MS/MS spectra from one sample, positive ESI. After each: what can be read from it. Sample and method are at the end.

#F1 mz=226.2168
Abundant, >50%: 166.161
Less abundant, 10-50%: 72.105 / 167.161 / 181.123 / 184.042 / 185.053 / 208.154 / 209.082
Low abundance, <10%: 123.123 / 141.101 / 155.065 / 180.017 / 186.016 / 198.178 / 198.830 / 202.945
Best ion formula, uncertain: C14H28NO+. This ion alone may not settle the call. Much of the strong signal is not assigned to this ion. Eluted at 86.6 min.

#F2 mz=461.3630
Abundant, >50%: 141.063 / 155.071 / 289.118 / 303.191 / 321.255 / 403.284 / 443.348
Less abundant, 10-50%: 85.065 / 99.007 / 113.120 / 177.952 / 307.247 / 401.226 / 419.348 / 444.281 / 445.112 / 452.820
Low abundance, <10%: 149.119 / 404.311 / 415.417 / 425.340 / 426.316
Best ion formula, uncertain: C29H49O4+. Much of the strong signal is not assigned to this ion. Eluted at 86.7 min.

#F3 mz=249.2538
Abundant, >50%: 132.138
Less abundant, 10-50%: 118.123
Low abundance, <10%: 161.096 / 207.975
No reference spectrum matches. No confident formula. Small ions: 132.138 C7H18NO+, 118.123 C6H16NO+. Eluted at 86.7 min.

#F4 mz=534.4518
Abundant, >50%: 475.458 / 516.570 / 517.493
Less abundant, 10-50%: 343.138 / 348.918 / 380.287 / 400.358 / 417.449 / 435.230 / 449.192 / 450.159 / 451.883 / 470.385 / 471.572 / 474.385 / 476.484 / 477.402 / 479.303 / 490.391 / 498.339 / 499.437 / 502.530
Best ion formula, uncertain: C33H60NO4+. A better scan would help confirm this. Eluted at 86.8 min.

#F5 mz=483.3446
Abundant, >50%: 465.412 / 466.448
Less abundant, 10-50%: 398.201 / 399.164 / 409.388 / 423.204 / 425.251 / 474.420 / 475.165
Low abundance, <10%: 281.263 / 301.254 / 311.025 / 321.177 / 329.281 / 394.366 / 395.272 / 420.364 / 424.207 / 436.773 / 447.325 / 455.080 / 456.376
Best ion formula, uncertain: C29H48NaO4+. A better scan would help confirm this. Eluted at 86.8 min.

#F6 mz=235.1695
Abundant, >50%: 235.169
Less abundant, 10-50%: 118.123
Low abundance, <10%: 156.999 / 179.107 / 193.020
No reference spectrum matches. No confident formula. Mass differences fit C4H8 to 179.107. Eluted at 87.1 min.

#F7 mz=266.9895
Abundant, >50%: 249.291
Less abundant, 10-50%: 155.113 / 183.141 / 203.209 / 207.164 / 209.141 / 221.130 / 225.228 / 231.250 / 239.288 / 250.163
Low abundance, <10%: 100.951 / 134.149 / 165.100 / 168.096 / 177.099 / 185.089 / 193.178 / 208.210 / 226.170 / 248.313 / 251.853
Likely inorganic or metal-containing ion. A better scan would help confirm this. (p = 0.78). Eluted at 87.2 min.

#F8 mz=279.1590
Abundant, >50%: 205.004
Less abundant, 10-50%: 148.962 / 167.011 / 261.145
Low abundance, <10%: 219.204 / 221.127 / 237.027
The ion is C16H23O4+. A better scan would help confirm this. Much of the strong signal is not assigned to this ion. Eluted at 87.3 min.

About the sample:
Sample origin: Homo sapiens
MS platform: LTQ Orbitrap Velos
Method: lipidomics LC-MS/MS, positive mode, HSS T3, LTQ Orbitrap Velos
Treatment: mock infection (no virus)
Material: primary lung fibroblasts
Time: 12 h
Project: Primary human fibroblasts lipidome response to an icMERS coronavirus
